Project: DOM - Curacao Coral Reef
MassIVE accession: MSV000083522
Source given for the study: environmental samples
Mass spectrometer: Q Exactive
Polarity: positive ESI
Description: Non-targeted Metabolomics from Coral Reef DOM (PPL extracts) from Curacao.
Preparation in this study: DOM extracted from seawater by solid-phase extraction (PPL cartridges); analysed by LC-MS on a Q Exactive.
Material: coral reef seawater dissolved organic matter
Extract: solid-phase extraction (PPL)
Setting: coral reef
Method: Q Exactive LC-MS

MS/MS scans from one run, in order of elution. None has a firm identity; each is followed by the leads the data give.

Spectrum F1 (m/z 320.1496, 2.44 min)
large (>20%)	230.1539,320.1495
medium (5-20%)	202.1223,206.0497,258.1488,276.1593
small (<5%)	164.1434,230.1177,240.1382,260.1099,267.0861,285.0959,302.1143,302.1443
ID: Losses from the precursor: CO2 to 276.1593. Likely formula C17H21NO5 ([M+H]+, ion C17H22NO5+).

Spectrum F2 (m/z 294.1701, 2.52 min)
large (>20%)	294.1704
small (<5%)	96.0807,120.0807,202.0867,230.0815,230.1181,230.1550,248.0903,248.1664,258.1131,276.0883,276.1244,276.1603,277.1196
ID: Losses from the precursor: H2O to 276.1603, CH2O2 + H2O to 230.1550. Best ion formula, uncertain: C16H24NO4+.

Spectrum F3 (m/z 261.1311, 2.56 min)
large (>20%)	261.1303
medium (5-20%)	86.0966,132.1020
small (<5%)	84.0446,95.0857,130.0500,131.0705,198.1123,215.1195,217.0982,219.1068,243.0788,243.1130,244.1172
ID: Low-mass fragments fit 132.1020 C6H14NO2+, 95.0857 C7H11+, 86.0966 C5H12N+, 84.0446 C4H6NO+. Possible markers: 86.0966 (leucine or isoleucine immonium), 84.0446 (glutamate or glutamine fragment).

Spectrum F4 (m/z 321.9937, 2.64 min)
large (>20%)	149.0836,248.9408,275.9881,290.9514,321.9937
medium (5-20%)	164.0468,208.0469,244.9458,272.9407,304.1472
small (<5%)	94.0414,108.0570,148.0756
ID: Losses from the precursor: CH5N to 290.9514, CH2O2 to 275.9881. Tentative formulas, best first: C14H9ClNO4S+ 0.16.

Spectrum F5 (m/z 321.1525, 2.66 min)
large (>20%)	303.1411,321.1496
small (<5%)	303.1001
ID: Losses from the precursor: H2O to 303.1411. Tentative formulas, best first: C18H25O3S+ 0.09.

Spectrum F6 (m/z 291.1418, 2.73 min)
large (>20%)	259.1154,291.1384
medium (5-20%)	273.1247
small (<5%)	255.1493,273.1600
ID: Losses from the precursor: CH4O to 259.1154. Tentative formulas, best first: C17H23O2S+ 0.32.

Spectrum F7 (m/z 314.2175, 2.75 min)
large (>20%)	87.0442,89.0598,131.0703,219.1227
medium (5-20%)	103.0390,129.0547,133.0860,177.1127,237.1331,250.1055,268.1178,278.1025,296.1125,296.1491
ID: Best ion formula, uncertain: C13H32NO7+. This spectrum alone may not be enough to confirm it.
Chance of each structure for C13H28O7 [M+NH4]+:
  hexaethylene glycol monomethyl ether, COCCOCCOCCOCCOCCOCCO: 21%
  OCCCOCCOCCOCCOCCOCCO: 4%
  none of these: 75%

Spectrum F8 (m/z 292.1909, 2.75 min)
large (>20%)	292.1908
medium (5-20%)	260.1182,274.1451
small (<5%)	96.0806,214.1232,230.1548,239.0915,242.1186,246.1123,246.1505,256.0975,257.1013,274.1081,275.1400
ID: Low-mass fragments fit 96.0806 C6H10N+.

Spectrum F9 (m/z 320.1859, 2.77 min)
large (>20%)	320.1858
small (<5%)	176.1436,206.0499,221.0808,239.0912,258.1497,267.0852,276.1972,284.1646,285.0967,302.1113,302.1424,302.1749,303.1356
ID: Losses from the precursor: H2O to 302.1749, 2 H2O to 284.1646. Best ion formula, uncertain: C18H26NO4+. This scan alone may not settle the call.

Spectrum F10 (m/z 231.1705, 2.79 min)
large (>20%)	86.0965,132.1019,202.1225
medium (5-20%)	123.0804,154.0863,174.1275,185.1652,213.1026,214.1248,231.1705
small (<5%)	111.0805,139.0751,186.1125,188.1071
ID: Likely formula C11H22N2O3 ([M+H]+, ion C11H23N2O3+).

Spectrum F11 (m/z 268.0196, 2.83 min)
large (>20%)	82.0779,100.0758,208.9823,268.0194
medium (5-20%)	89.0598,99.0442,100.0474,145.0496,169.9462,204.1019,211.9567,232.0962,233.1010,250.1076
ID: Losses from the precursor: C4H8 to 211.9567. Tentative formulas, best first: C12H11ClNO2S+ 0.76. The first would be C12H10ClNO2S as [M+H]+.

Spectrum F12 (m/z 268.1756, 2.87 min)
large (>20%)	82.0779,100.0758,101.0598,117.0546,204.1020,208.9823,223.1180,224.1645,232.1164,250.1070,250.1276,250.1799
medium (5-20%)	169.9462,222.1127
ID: Losses from the precursor: C2H7N to 223.1180. The ion is C11H26NO6+. This scan alone may not settle the call.

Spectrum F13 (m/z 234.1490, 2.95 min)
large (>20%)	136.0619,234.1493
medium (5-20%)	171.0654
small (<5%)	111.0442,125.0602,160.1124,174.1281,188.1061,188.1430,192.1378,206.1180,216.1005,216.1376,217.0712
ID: Best ion formula, uncertain: C14H20NO2+. This scan alone may not settle the call.

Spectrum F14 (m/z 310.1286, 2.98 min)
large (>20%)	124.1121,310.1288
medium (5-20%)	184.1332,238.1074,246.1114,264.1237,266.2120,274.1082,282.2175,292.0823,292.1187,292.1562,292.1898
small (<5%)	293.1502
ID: Losses from the precursor: H2O to 292.1187, 2 H2O to 274.1082, CH2O2 to 264.1237, CH2O2 + H2O to 246.1114. Best ion formula, uncertain: C15H20NO6+. Another ion of the same compound would help confirm this.

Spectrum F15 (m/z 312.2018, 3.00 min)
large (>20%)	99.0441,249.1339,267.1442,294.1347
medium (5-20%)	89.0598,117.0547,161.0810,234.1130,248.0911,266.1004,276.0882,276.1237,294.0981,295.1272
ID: Losses from the precursor: C2H7N to 267.1442. Best ion formula, uncertain: C13H30NO7+. Another ion of the same compound would help confirm this.

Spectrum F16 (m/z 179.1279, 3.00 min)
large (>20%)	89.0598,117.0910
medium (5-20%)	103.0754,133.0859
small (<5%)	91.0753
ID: Losses from the precursor: C2H6O to 133.0859. Tentatively 2-[2-(2-Ethoxyethoxy)ethoxy]ethanol, CCOCCOCCOCCO (C8H18O4, [M+H]+).
Chance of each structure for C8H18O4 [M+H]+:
  2-[2-(2-Ethoxyethoxy)ethoxy]ethanol, CCOCCOCCOCCO: 60%
  2-(2-(2-ethoxyethoxy)ethoxy)ethanol, COCCOCCOCCOC: 10%
  none of these: 30%

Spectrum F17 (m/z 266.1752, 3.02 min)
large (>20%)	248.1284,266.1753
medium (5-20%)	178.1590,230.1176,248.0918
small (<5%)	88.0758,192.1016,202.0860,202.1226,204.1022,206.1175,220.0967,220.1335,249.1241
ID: Losses from the precursor: C2H6O to 220.1335. The ion is C15H24NO3+.

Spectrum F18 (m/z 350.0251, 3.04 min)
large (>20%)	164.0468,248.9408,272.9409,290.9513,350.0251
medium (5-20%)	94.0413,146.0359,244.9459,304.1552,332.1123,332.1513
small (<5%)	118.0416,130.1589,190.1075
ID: Losses from the precursor: C3H9N to 290.9513. Tentative formulas, best first: C16H13ClNO4S+ 0.35.

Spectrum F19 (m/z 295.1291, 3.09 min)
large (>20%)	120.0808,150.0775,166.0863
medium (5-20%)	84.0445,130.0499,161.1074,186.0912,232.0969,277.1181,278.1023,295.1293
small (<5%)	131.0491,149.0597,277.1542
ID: Losses from the precursor: C5H7NO3 to 166.0863. Likely Glutamylphenylalanine, NC(CCC(=O)NC(Cc1ccccc1)C(=O)O)C(=O)O (C14H18N2O5, [M+H]+).
Chance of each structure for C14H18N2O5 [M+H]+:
  Glutamylphenylalanine, NC(CCC(=O)NC(Cc1ccccc1)C(=O)O)C(=O)O: 78%
  none of these: 22%

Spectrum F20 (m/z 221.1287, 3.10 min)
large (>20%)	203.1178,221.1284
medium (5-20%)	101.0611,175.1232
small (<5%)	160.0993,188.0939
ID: Losses from the precursor: H2O to 203.1178. Likely formula C12H16N2O2 ([M+H]+, ion C12H17N2O2+).

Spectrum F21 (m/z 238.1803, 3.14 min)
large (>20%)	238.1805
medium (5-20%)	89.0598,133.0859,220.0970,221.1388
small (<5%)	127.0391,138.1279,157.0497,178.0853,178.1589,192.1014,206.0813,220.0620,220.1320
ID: Losses from the precursor: C2H4O2 to 178.1589. Best ion formula, uncertain: C14H24NO2+.

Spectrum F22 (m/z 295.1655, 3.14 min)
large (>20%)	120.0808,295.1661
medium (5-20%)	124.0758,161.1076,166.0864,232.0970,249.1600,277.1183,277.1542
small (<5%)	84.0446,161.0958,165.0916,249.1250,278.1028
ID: Losses from the precursor: H2O to 277.1542, CH2O2 to 249.1600. Likely formula C15H22N2O4 ([M+H]+, ion C15H23N2O4+).
Chance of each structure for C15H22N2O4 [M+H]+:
  NCCCCC(NC(Cc1ccccc1)C(=O)O)C(=O)O: 15%
  none of these: 85%

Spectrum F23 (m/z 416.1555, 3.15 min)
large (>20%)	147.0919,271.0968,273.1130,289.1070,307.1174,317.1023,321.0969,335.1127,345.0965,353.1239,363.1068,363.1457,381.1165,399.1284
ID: Losses from the precursor: NH3 to 399.1284. Likely formula C18H22O10 ([M+NH4]+, ion C18H26NO10+).

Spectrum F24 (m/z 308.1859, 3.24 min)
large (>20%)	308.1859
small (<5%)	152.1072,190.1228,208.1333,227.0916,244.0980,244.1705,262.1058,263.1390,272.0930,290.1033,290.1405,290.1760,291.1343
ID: Losses from the precursor: H2O to 290.1760, CH2O2 + H2O to 244.1705. Best ion formula, uncertain: C17H26NO4+.

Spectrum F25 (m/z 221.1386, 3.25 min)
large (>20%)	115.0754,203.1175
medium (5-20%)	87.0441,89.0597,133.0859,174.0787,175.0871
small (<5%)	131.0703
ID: Likely formula C10H20O5 ([M+H]+, ion C10H21O5+).
Chance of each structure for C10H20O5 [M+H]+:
  4-[2-[2-(2-hydroxyethoxy)ethoxy]ethoxy]butan-2-one, CC(=O)CCOCCOCCOCCO: 46%
  2-[2-[2-(2-ethenoxyethoxy)ethoxy]ethoxy]ethanol, C=COCCOCCOCCOCCO: 9%
  none of these: 45%

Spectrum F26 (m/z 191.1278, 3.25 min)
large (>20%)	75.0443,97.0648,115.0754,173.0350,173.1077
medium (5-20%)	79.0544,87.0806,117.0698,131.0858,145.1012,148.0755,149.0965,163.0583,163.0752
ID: Low-mass fragments fit 115.0754 C6H11O2+, 87.0806 C5H11O+, 75.0443 C3H7O2+. Tentative formulas, best first: C9H19O4+ 0.56. The first would be C9H18O4 as [M+H]+.

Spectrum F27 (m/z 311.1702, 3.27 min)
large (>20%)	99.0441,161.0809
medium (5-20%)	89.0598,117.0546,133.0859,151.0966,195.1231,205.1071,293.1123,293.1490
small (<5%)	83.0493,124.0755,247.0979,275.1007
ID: Low-mass fragments fit 161.0809 C7H13O4+, 151.0966 C6H15O4+, 133.0859 C6H13O3+, 117.0546 C5H9O3+, 99.0441 C5H7O2+, 89.0598 C4H9O2+. Possible markers: 89.0598 (polyethylene glycol unit). Tentative formulas, best first: C13H27O8+ 0.56. The first would be C13H26O8 as [M+H]+.

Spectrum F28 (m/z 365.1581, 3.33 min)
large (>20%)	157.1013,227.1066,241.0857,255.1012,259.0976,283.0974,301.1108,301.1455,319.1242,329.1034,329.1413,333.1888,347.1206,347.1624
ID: Low-mass fragments fit 157.1013 C12H13+.

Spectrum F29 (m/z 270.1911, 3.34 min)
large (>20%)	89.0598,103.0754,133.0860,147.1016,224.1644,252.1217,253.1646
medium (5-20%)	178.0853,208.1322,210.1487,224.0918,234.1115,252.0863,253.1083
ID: Losses from the precursor: NH3 to 253.1646. Tentatively 2,5,8,11,14-Pentaoxahexadecan-16-ol, COCCOCCOCCOCCOCCO (C11H24O6, [M+NH4]+).
Chance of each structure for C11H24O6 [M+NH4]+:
  2,5,8,11,14-Pentaoxahexadecan-16-ol, COCCOCCOCCOCCOCCO: 65%
  none of these: 35%
